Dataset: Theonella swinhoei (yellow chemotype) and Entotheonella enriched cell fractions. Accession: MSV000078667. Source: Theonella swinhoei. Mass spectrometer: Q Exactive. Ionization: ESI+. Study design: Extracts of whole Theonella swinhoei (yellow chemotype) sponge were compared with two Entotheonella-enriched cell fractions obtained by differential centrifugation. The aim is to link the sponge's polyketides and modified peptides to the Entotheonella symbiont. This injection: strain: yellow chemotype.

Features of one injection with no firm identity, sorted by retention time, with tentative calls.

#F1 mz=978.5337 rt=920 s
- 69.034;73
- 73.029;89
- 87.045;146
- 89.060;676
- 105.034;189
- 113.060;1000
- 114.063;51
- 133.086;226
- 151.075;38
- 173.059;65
Fragments with one fitting formula: 89.060 C4H9O2+, 87.045 C4H7O2+, 73.029 C3H5O2+. Formula: undetermined. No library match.

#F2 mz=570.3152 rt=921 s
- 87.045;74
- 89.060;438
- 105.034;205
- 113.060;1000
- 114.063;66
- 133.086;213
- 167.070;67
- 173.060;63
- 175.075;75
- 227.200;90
Fragments with one fitting formula: 89.060 C4H9O2+, 87.045 C4H7O2+. Ranked ion formulas (unconfirmed): C25H48NO13+, score 0.18. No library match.

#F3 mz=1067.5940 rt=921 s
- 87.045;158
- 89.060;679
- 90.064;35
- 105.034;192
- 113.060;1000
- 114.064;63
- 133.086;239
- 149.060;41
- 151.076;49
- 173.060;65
Fragments with one fitting formula: 89.060 C4H9O2+, 87.045 C4H7O2+. Formula: undetermined. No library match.

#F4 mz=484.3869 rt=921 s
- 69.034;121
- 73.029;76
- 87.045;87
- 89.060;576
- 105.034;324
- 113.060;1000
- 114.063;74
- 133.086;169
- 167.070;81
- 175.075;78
Fragments with one fitting formula: 89.060 C4H9O2+, 87.045 C4H7O2+, 73.029 C3H5O2+. Formula: undetermined. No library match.

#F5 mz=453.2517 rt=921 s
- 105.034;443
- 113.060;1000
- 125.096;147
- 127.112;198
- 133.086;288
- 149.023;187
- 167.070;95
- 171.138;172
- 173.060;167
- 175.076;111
Ranked ion formulas (unconfirmed): C24H37O8+, score 0.10. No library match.

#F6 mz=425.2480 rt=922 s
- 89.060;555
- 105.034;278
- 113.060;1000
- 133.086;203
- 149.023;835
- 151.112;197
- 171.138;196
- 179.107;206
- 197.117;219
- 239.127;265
Fragments with one fitting formula: 89.060 C4H9O2+. Formula: undetermined. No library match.

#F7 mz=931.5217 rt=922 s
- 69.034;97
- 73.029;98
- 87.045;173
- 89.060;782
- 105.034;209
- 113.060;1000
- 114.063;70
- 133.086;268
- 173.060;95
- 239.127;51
Fragments with one fitting formula: 89.060 C4H9O2+, 87.045 C4H7O2+, 73.029 C3H5O2+. Formula: undetermined. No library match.

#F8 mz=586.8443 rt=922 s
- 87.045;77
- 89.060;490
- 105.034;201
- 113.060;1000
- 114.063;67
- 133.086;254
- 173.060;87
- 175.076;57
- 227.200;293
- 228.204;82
Fragments with one fitting formula: 89.060 C4H9O2+, 87.045 C4H7O2+. Formula: undetermined. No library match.
